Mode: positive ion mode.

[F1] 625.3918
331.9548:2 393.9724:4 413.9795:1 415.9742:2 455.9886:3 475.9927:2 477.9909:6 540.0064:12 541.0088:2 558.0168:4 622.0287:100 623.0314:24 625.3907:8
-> Tentative composition C32H58NaO10+. This ion alone may not settle the call. Much of the strong signal is not assigned to this ion. Retention time: 8.7 min.

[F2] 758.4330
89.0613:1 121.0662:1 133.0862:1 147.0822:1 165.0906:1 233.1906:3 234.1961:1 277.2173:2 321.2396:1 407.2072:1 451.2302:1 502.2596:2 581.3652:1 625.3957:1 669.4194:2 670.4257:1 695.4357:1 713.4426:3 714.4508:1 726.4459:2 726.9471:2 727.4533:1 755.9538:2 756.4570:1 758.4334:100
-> Neutral losses: CO2 to 714.4508. By mass alone: 121.0662 C8H9O+, 89.0613 C4H9O2+. Formula: undetermined. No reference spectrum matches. Retention time: 8.8 min.

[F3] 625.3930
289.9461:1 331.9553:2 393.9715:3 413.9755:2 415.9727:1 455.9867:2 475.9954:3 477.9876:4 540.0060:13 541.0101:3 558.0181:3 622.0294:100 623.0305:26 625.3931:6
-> The ion is C32H58NaO10+. This ion alone may not settle the call. Much of the strong signal is not assigned to this ion. Retention time: 8.3 min.

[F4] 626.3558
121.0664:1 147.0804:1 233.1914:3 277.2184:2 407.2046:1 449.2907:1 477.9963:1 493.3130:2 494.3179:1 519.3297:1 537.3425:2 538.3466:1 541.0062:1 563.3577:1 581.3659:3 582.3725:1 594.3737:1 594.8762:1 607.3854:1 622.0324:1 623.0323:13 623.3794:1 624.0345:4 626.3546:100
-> Tentative composition C32H52NO11+. A better scan would help confirm this. Retention time: 9.0 min.

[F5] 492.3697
292.1910:69[C15H27NNaO3+] 293.1919:18 421.3261:17 492.3670:100[precursor]
-> Likely formula C27H51NO5 ([M+Na]+, ion C27H51NNaO5+). This ion alone may not settle the call. Retention time: 8.5 min.

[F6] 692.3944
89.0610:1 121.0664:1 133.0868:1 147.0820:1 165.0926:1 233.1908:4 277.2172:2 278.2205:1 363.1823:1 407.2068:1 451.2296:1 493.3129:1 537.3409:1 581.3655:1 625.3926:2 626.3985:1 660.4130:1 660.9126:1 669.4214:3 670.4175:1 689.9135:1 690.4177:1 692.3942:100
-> By mass alone: 121.0664 C8H9O+, 89.0610 C4H9O2+. Formula: undetermined. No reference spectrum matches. Retention time: 8.9 min.

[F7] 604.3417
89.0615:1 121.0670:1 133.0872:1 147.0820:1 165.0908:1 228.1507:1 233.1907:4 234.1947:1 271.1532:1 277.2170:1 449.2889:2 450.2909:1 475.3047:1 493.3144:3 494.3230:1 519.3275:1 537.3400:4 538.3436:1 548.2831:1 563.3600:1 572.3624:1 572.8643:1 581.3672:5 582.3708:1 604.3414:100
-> Neutral losses: C4H8 to 548.2831. Formula: undetermined. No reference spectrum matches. Retention time: 9.0 min.

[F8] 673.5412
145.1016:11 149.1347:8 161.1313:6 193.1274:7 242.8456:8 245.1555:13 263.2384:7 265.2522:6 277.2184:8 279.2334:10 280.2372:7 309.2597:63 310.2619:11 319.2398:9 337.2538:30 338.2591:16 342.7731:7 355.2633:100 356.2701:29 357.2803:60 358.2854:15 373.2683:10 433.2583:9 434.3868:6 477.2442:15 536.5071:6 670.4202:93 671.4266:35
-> The ion is C42H73O6+. A better scan would help confirm this. Retention time: 9.4 min.

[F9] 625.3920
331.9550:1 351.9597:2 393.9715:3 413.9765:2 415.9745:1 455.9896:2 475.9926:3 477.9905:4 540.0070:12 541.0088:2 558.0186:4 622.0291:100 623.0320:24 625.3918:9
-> Tentative composition C32H58NaO10+. This ion alone may not settle the call. Much of the strong signal is not assigned to this ion. Retention time: 9.2 min.

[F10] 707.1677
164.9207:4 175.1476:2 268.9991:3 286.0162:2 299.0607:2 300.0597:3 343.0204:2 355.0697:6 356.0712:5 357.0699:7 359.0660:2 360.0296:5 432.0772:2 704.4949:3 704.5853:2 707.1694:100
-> Reads as siloxane background ion. A better scan would help confirm this. Retention time: 9.3 min.

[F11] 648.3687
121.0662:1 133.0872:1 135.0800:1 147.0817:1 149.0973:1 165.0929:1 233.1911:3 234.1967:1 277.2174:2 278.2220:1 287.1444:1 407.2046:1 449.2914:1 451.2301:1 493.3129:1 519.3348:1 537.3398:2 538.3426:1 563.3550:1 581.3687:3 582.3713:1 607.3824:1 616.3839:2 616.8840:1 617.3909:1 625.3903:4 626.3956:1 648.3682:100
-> By mass alone: 121.0662 C8H9O+. Formula: undetermined. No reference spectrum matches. Retention time: 9.0 min.

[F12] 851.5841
227.2022:2[C14H27O2+] 228.2087:1 849.5453:1 851.5867:100[precursor]
-> Tentatively CCCCCCCCCCCC(=O)OCCOCCOCCOCCOCCOCCOCCOCCOCCOCCOc1ccc(CCCCCCCC)cc1 or a related isomer (C46H84O12, [M+Na]+). This ion alone may not settle the call. Retention time: 9.4 min.

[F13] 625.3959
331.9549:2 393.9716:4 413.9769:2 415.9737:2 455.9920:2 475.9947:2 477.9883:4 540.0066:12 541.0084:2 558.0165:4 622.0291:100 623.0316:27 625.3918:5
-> Tentative composition C34H57O10+. The call may need more than this one scan. Much of the strong signal is not assigned to this ion. Retention time: 8.4 min.

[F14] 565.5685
184.8900:3 242.8489:3 281.2966:23[C18H37N2+] 282.2793:77 283.2837:27 284.2842:2 299.3089:27[C18H39N2O+] 300.3088:7 309.3265:24 310.3121:100[C20H40NO+] 311.3132:27 312.3242:5 327.3373:28[C20H43N2O+] 328.3412:9 565.5659:11[precursor]
-> Tentative composition C36H73N2O2+. The call may need more than this one scan. Retention time: 9.4 min.
Structure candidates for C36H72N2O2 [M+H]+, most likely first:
N-[2-(hexadecanoylamino)ethyl]octadecanamide, CCCCCCCCCCCCCCCCCC(=O)NCCNC(=O)CCCCCCCCCCCCCCC: 11%
CCCCCCCCCCCCCCCC(=O)NCCN(CC)C(=O)CCCCCCCCCCCCCCC (in silico): 5%
something else: 84%

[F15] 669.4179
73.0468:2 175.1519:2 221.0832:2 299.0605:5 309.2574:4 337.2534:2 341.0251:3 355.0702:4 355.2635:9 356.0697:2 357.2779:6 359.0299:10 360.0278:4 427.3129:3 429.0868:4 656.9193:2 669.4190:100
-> Tentative composition C34H62NaO11+. This ion alone may not settle the call. Retention time: 9.3 min.

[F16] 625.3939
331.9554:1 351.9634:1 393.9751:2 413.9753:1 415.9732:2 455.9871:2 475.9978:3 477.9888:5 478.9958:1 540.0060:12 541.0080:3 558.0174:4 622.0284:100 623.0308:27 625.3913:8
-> Tentative composition C34H57O10+. The call may need more than this one scan. Much of the strong signal is not assigned to this ion. Retention time: 8.6 min.

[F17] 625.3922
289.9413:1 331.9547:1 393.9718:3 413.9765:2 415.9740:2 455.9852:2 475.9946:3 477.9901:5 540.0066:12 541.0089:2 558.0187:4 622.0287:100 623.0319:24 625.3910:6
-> Tentative composition C32H58NaO10+. This ion alone may not settle the call. Much of the strong signal is not assigned to this ion. Retention time: 8.4 min.

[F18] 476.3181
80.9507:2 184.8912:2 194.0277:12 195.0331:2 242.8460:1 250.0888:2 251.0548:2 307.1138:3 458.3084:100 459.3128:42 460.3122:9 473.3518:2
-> Tentative composition C28H46NO3S+. Retention time: 8.6 min.

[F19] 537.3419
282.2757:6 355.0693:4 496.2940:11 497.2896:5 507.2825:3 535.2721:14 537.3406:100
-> Tentative composition C28H50NaO8+. This ion alone may not settle the call. Retention time: 8.4 min.

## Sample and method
Organism or sample type: Homo sapiens
Acquired on: maXis
Study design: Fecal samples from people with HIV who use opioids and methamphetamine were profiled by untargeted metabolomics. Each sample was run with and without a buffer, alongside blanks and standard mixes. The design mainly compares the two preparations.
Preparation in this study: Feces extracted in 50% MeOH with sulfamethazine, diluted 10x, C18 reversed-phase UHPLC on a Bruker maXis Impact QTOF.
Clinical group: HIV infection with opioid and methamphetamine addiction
Treatment: with buffer
Extract: 50% methanol
Material: feces
Method: C18 RP-UHPLC, Bruker maXis Impact
Study: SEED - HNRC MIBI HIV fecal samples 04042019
